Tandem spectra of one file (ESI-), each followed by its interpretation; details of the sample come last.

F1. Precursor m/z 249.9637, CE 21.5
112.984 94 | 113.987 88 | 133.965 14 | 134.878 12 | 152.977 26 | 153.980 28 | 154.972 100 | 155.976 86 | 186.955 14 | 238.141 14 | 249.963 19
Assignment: Reads as inorganic or metal-containing ion. tR 30.5 min.

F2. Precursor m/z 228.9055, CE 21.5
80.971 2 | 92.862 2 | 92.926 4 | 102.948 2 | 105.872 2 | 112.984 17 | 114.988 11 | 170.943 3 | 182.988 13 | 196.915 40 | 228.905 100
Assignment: Reads as inorganic or metal-containing ion. tR 30.5 min.

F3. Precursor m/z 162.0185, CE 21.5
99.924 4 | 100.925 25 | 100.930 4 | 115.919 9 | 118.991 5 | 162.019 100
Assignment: Reads as inorganic or metal-containing ion. tR 30.5 min.

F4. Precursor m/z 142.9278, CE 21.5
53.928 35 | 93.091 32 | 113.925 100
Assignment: Reads as inorganic or metal-containing ion. This scan alone may not settle the call. tR 30.6 min.

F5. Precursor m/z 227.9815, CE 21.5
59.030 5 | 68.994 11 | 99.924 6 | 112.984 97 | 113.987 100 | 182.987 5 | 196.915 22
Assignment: Reads as inorganic or metal-containing ion. tR 30.5 min.

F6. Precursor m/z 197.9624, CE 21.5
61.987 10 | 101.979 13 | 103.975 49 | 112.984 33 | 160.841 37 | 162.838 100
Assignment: Reads as inorganic or metal-containing ion. The spectrum may be mixed. tR 30.5 min.

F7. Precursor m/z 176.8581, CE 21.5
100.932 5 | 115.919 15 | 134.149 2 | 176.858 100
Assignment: Reads as inorganic or metal-containing ion. This scan alone may not settle the call. tR 30.5 min.

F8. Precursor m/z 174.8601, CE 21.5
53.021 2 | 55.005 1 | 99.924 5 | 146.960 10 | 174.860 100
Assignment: Reads as inorganic or metal-containing ion. tR 30.5 min.

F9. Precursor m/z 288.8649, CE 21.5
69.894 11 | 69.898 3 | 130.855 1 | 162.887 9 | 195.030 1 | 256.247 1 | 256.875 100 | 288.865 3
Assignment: Reads as inorganic or metal-containing ion. tR 30.5 min.

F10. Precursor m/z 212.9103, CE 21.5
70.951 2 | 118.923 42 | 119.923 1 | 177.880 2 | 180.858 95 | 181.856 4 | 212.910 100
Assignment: Reads as inorganic or metal-containing ion. tR 30.5 min.

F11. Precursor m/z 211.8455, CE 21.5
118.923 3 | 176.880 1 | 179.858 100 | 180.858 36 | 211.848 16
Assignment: Reads as inorganic or metal-containing ion. The spectrum may be mixed. tR 30.5 min.

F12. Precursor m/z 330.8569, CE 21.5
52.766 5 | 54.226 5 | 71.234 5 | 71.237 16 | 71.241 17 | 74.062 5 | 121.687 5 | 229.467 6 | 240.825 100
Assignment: Reads as inorganic or metal-containing ion. This scan alone may not settle the call. tR 30.4 min.

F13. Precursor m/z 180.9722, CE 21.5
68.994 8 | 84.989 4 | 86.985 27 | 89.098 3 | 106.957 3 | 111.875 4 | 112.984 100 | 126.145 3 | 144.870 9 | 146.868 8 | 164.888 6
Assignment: Reads as inorganic or metal-containing ion. The spectrum may be mixed. tR 30.5 min.

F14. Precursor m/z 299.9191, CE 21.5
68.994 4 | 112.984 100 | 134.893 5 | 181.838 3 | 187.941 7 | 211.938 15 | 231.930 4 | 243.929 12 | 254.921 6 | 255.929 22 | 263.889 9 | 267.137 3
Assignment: Reads as inorganic or metal-containing ion. tR 30.5 min.

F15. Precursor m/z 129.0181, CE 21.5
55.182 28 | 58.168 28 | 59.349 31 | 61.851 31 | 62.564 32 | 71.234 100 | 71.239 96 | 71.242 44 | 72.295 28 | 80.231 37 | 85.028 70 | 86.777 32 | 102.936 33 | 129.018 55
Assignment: Reads as inorganic or metal-containing ion. This scan alone may not settle the call. The spectrum may be mixed. tR 30.5 min.

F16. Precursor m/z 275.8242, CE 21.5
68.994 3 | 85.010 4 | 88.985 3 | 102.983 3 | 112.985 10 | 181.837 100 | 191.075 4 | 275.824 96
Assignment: Reads as inorganic or metal-containing ion. This scan alone may not settle the call. tR 30.5 min.

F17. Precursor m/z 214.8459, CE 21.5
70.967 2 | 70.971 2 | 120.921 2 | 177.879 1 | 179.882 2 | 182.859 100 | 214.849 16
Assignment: Reads as inorganic or metal-containing ion. This scan alone may not settle the call. The spectrum may be mixed. tR 30.5 min.

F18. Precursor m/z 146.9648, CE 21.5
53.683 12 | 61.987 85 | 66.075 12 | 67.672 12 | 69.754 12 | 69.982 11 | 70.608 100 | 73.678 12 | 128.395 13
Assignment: Reads as inorganic or metal-containing ion. This scan alone may not settle the call. tR 30.6 min.

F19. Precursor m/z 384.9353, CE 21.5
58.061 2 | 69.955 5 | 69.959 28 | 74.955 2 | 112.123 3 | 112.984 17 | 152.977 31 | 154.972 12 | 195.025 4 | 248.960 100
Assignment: Reads as inorganic or metal-containing ion. tR 30.4 min.

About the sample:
Species: Solanum lycopersicum
Instrument: Thermo Q Exactive Plus Orbitrap
Study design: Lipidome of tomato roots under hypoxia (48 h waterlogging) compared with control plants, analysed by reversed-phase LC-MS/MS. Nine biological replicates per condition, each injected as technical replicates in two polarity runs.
Run details: method: C30 reversed phase, negative mode; extract: isopropanol/chloroform/methanol lipid extraction; strain: Moneymaker; material: roots; treatment: control (no waterlogging)
Data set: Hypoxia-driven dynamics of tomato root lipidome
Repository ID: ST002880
